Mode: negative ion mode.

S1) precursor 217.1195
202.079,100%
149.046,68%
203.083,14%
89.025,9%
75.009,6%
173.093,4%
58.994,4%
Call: Small ions: 89.025 C3H5O3-, 75.009 C2H3O3-. The spectrum may be mixed. Retention 2.0 min. CE 40.

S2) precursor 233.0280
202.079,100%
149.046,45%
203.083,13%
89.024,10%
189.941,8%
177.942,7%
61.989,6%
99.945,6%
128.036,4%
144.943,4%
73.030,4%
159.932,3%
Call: Tentative composition C6H10NaO8-. Another ion of the same compound would help confirm this. Much of the strong signal is not assigned to this ion. The spectrum may be mixed. Retention 2.0 min. CE 40.

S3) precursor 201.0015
133.015,100% C4H5O5- loss of CHNaO2
115.004,31% C4H3O4- loss of CH3NaO3
129.852,14%
72.993,13% C2HO3-
148.878,10%
Call: Tentatively Malic acid, O=C(O)CC(O)C(=O)O (C4H6O5, [M-H+HCOONa]-). Another ion of the same compound would help confirm this. Retention 2.0 min. CE 40.

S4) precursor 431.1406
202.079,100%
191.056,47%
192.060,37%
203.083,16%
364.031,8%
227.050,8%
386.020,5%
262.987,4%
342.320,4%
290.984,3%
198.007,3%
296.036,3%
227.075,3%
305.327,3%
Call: Tentative composition C15H27O14-. Another ion of the same compound would help confirm this. Much of the strong signal is not assigned to this ion. Retention 2.0 min. CE 40.

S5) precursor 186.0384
118.051,100% C4H8NO3- loss of CHNaO2
74.025,52% C2H4NO2-
186.039,10% C5H9NNaO5- (precursor)
140.948,6%
141.014,4%
Call: Tentatively threonine, CC(O)C(N)C(=O)O (C4H9NO3, [M-H+HCOONa]-). Another ion of the same compound would help confirm this. Retention 2.0 min. CE 40.

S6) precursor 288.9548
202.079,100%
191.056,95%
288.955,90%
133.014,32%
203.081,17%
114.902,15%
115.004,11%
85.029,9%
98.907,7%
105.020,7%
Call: Small ions: 85.029 C4H5O2-. Retention 2.0 min. CE 40.

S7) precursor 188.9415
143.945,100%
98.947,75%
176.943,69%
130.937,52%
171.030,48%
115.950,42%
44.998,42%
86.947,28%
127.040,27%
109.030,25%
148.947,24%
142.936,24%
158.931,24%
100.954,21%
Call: Reads as inorganic or metal-containing ion. Retention 2.1 min. CE 40.

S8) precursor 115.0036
71.014,100% C3H3O2- loss of CO2
115.004,41% C4H3O4- (precursor)
72.614,2%
48.179,2%
111.753,2%
107.938,2%
Call: Ion formula C4H3O4-; adduct and structure open. A better scan would help confirm this. Retention 2.1 min. CE 40.

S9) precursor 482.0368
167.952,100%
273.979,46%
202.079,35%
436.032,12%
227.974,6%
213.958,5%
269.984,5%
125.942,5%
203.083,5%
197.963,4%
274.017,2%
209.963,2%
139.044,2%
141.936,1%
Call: Reads as inorganic or metal-containing ion. Retention 2.1 min. CE 40.

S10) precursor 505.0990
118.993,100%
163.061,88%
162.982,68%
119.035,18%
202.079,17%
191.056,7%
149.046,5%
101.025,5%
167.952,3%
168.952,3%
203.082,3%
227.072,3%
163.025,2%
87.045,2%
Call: Small ions: 163.061 C6H11O5-, 119.035 C4H7O4-. Retention 2.1 min. CE 40.

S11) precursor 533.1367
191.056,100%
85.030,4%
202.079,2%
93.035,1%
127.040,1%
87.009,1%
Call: Ranked ion formulas (unconfirmed): C18H29O18- 0.54; C29H26O8P- 0.38. If C18H29O18-: fragment formulas: 191.056 C7H11O6-, 85.030 C4H5O2-. The spectrum may be mixed. Retention 2.1 min. CE 40.

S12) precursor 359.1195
191.056,100% C7H11O6-
202.079,41%
313.115,15% C11H21O10- loss of CH2O2
59.014,9% C2H3O2-
85.029,7% C4H5O2-
203.082,7%
89.024,5% C3H5O3-
246.992,4%
71.014,4%
183.971,3%
151.061,3%
101.024,3%
290.980,2%
156.895,2%
Call: Tentative composition C12H23O12-. Retention 2.1 min. CE 40.

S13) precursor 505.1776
191.056,100% C7H11O6-
202.079,98%
192.060,64%
203.083,17%
227.064,8%
202.103,5%
85.030,4%
129.163,3%
88.913,3%
83.069,2%
Call: Tentative composition C18H33O16-. A better scan would help confirm this. Retention 2.1 min. CE 40.

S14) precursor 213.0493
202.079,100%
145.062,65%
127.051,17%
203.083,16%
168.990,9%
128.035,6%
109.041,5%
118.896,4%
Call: Ion formula C6H10N2NaO5-; adduct and structure open. Another ion of the same compound would help confirm this. Much of the strong signal is not assigned to this ion. Retention 2.1 min. CE 40.

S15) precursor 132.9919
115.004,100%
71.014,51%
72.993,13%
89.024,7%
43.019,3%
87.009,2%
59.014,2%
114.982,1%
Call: Small ions: 71.014 C3H3O2-. The spectrum may be mixed. Retention 2.1 min. CE 40.

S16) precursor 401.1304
202.079,100%
209.067,77% C7H13O7-
191.057,29% C7H11O6-
85.029,23% C4H5O2-
203.082,15%
87.009,9% C3H3O3-
129.020,9% C5H5O4-
355.124,9%
59.014,8% C2H3O2-
71.014,6% C3H3O2-
57.035,5% C3H5O-
191.020,5% C6H7O7-
89.025,5% C3H5O3-
209.090,4%
Call: Tentative composition C14H25O13-. Another ion of the same compound would help confirm this. Retention 2.1 min. CE 40.

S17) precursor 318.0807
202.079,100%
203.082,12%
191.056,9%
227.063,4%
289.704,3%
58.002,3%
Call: Ranked ion formulas (unconfirmed): C16H14ClFN3O- 0.36; C19H13ClN3- 0.09. Retention 2.1 min. CE 40.

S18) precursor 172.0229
104.036,100% C3H6NO3- loss of CHNaO2
41.911,25%
42.910,24%
84.093,23%
Call: [M-H+HCOONa]- of C3H7NO3, probably SERINE, NC(CO)C(=O)O. Another ion of the same compound would help confirm this. Retention 2.1 min. CE 40.

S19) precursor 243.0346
202.079,100%
89.036,77% C2H5N2O2-
132.042,60% C3H6N3O3-
175.048,24% C4H7N4O4- loss of CHNaO2
203.083,15%
72.009,15% C2H2NO2-
115.015,7% C3H3N2O3-
87.046,3%
216.995,3%
162.854,3%
202.897,3%
Call: Tentative composition C5H8N4NaO6-. Another ion of the same compound would help confirm this. Retention 2.1 min. CE 40.

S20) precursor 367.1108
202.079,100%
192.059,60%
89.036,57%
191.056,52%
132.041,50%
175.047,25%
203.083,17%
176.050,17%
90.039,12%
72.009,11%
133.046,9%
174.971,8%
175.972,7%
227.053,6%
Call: Small ions: 72.009 C2H2NO2-. Retention 2.1 min. CE 40.

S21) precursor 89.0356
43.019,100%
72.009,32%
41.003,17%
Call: Likely formula C2H6N2O2 ([M-H]-, ion C2H5N2O2-). The spectrum may be mixed. Retention 2.1 min. CE 40.

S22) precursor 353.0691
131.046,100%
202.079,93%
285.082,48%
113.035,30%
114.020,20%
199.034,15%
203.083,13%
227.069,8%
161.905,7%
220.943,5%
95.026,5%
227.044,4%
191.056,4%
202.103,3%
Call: Small ions: 114.020 C4H4NO3-, 113.035 C4H5N2O2-. Retention 2.2 min. CE 40.

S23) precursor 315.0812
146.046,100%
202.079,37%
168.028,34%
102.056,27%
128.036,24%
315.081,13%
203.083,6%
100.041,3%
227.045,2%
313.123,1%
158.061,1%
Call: Small ions: 146.046 C5H8NO4-, 128.036 C5H6NO3-, 102.056 C4H8NO2-. Retention 2.2 min. CE 40.

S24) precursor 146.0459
87.009,100% C3H3O3- loss of C2H5NO
59.014,68% C2H3O2- loss of C3H5NO2
85.030,56% C4H5O2- loss of CH3NO2
103.059,40%
57.035,34% C3H5O- loss of C2H3NO3
129.039,30%
61.988,29%
129.020,29% C5H5O4- loss of NH3
102.949,28%
58.959,19%
75.009,11% C2H3O3- loss of C3H5NO
103.040,11% C4H7O3- loss of HNCO
99.009,9% C4H3O3- loss of CH5NO
102.056,9% C4H8NO2- loss of CO2
Call: Tentative composition C5H8NO4-. Retention 2.2 min. CE 40.

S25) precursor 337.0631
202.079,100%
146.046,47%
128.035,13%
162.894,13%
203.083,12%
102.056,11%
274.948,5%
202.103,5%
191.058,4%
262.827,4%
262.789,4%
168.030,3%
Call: Small ions: 128.035 C5H6NO3-, 102.056 C4H8NO2-. Retention 2.2 min. CE 40.

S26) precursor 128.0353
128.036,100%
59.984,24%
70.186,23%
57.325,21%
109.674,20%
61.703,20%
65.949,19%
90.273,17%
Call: Tentative composition C5H6NO3-. Another ion of the same compound would help confirm this. Retention 2.2 min. CE 40.

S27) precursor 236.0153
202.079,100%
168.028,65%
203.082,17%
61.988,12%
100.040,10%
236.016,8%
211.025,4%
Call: Likely salt cluster ion: C6H8NO6Na2-. Retention 2.2 min. CE 40.

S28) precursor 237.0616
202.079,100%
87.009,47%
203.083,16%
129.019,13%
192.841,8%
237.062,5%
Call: Tentative composition C8H13O8-. Much of the strong signal is not assigned to this ion. Retention 2.2 min. CE 40.

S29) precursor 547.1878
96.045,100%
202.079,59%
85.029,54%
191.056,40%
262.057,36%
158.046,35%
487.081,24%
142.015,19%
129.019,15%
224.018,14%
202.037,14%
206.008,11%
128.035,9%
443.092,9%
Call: Small ions: 158.046 C6H8NO4-, 142.015 C5H4NO4-, 129.019 C5H5O4-, 128.035 C5H6NO3-, 96.045 C5H6NO-, 85.029 C4H5O2-. The spectrum may be mixed. Retention 2.2 min. CE 40.

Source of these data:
MS platform: Thermo Orbitrap Exploris 240
Run details: run type: pooled QC; treatment factor: No Treatment; material: Plant; chromatography: HILIC; Acquity BEH (50 mm length × 2.1 mm i.d. 1.7 µm particle size); tissue factor: Pooled Sample
Project: Untargeted analysis of Gastrolobium bilobum
Repository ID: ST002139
